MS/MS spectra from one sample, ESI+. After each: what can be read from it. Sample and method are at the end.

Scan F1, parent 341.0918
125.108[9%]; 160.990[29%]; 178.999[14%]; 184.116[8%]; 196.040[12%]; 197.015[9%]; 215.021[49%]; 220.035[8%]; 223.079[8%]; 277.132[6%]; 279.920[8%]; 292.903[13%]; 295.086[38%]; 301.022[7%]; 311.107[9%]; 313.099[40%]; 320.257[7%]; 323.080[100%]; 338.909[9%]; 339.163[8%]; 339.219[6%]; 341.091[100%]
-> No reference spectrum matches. Ranked ion formulas (unconfirmed): C13H17N4O5S+ (score 0.29, explains 71%). Mass differences fit H2O to 323.080, CO to 313.099, CH2O2 to 295.086. tR 248 s.

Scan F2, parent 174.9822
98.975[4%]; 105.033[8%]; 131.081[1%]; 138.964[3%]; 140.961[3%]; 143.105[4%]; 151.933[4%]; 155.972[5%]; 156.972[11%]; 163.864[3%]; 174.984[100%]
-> Reads as inorganic or metal-containing ion. This scan alone may not settle the call. tR 252 s.

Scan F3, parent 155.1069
85.064[6%] "C5H9O+ (loss of C4H6O)"; 95.050[9%] "C6H7O+ (loss of C3H8O)"; 95.086[16%] "C7H11+ (loss of C2H4O2)"; 97.991[6%]; 105.032[11%]; 109.102[100%] "C8H13+ (loss of CH2O2)"; 110.105[5%]; 113.965[5%]; 115.968[6%]; 133.978[11%]; 135.937[5%]; 136.072[4%]; 137.097[26%] "C9H13O+ (loss of H2O)"; 138.102[4%]; 145.020[6%]; 155.107[47%] "precursor"
-> Ion C9H15O2+, likely [M+H]+ of C9H14O2; structure open. This scan alone may not settle the call. tR 259 s.
Ranked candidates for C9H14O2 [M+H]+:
19% 5-pentyl-3H-furan-2-one, CCCCCC1=CCC(=O)O1
81% something else

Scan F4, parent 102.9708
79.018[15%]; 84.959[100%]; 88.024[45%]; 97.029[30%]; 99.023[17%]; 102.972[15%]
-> Reads as inorganic or metal-containing ion. This scan alone may not settle the call. tR 259 s.

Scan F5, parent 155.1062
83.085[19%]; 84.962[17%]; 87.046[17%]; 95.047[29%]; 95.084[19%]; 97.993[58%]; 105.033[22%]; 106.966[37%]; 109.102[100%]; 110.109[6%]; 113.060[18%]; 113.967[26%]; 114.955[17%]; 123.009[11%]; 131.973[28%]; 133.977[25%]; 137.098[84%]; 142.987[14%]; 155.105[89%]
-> Ion C9H15O2+, likely [M+H]+ of C9H14O2; structure open. tR 260 s.

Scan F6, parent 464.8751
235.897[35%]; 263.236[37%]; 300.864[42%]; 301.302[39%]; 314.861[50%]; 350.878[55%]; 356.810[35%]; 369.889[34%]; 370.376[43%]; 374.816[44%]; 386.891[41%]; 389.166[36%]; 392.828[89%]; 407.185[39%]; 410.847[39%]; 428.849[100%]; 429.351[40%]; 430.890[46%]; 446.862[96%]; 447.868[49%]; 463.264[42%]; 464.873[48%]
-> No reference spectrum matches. No confident formula. Mass differences fit H2O to 446.862, H2S to 430.890, 3 H2O to 410.847. tR 266 s.

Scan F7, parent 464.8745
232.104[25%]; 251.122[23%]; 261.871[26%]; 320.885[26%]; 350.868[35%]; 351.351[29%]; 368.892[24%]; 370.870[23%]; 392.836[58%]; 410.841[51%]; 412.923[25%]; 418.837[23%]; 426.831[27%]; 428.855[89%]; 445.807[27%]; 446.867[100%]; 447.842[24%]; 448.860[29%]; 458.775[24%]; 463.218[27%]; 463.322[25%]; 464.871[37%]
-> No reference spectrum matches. No confident formula. Mass differences fit H2O to 446.867, 2 H2O to 428.855, 3 H2O to 410.841. tR 268 s.

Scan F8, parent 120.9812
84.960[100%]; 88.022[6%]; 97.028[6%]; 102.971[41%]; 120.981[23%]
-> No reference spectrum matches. No confident formula. Mass differences fit H2O to 102.971, 2 H2O to 84.960. tR 278 s.

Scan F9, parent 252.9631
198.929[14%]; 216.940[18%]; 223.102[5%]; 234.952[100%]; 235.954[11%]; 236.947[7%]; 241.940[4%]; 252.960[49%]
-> Reads as inorganic or metal-containing ion. tR 279 s.

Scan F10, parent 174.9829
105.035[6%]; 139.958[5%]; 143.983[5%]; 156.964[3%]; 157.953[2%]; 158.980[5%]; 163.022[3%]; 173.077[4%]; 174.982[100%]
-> Reads as inorganic or metal-containing ion. This scan alone may not settle the call. tR 281 s.

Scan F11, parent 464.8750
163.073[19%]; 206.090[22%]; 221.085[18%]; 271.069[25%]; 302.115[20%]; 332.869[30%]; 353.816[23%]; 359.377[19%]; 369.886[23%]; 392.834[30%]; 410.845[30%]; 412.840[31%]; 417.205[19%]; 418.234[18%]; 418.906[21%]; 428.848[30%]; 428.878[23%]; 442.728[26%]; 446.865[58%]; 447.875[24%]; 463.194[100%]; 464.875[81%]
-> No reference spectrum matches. No confident formula. Mass differences fit H2O to 446.865, 3 H2O to 410.845. tR 286 s.

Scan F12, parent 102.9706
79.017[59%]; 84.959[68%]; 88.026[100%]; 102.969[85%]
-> Reads as inorganic or metal-containing ion. This scan alone may not settle the call. tR 286 s.

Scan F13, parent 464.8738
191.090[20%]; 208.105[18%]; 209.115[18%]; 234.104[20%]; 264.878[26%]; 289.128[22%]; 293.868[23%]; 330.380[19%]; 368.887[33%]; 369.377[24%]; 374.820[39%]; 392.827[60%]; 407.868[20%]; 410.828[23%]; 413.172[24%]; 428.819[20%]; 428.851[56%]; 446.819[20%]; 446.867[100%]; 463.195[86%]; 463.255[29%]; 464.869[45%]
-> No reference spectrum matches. No confident formula. Mass differences fit H2O to 446.867, 2 H2O to 428.851. tR 287 s.

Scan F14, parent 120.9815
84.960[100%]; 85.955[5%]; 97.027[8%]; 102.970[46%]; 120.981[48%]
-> Reads as inorganic or metal-containing ion. This scan alone may not settle the call. tR 289 s.

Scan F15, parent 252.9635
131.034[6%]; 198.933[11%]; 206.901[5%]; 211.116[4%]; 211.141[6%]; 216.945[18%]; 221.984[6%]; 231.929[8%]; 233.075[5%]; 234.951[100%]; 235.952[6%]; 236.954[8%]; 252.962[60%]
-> Reads as inorganic or metal-containing ion. tR 289 s.

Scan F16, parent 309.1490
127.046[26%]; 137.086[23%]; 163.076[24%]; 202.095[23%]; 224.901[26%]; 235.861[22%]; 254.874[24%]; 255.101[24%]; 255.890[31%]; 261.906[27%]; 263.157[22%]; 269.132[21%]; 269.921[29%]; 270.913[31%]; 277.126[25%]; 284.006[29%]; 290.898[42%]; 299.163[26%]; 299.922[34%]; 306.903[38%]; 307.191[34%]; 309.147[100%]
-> Best ion formula, uncertain: C20H21O3+. This scan alone may not settle the call. Much of the strong signal is not assigned to this ion. tR 289 s.

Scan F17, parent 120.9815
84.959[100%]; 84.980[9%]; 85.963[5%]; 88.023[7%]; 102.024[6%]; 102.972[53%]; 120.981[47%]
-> Reads as inorganic or metal-containing ion. This scan alone may not settle the call. tR 292 s.

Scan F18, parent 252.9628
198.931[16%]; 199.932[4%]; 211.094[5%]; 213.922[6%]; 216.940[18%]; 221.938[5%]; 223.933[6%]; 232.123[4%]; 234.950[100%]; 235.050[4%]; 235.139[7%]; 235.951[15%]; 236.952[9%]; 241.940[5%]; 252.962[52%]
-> Reads as inorganic or metal-containing ion. tR 292 s.

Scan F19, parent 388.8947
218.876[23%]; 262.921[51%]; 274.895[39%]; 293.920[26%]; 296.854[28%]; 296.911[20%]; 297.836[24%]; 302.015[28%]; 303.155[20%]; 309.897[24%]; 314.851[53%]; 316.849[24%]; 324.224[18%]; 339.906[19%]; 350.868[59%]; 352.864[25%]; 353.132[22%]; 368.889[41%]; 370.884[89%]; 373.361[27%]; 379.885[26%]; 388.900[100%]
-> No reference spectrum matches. No confident formula. Mass differences fit H2O to 370.884, HF to 368.889. tR 293 s.

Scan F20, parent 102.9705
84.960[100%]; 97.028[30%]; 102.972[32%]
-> Reads as inorganic or metal-containing ion. This scan alone may not settle the call. tR 295 s.

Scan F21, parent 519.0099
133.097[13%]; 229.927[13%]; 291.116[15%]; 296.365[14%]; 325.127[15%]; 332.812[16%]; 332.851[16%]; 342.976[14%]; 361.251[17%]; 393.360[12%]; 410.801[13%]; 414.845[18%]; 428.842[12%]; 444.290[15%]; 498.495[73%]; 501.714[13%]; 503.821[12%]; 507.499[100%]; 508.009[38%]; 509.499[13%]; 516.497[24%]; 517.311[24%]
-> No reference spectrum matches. No confident formula. Mass differences fit C6H8O6 to 342.976. tR 296 s.

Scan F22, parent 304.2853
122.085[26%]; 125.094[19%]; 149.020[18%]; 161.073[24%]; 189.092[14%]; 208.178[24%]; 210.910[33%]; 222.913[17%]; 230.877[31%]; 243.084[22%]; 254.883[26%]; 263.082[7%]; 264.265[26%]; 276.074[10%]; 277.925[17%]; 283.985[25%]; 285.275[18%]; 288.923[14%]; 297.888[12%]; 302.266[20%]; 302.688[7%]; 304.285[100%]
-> Best ion formula, uncertain: C17H38NO3+. This scan alone may not settle the call. Much of the strong signal is not assigned to this ion. tR 298 s.

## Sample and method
Instrument: maXis
Study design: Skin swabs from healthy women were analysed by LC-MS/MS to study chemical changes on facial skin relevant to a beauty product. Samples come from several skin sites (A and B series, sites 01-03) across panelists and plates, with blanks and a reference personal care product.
Method: C18 reverse phase, ESI positive, maXis
Run type: blank
Dataset: Shiseido skin samples
Keywords: skin, beauty products
Accession: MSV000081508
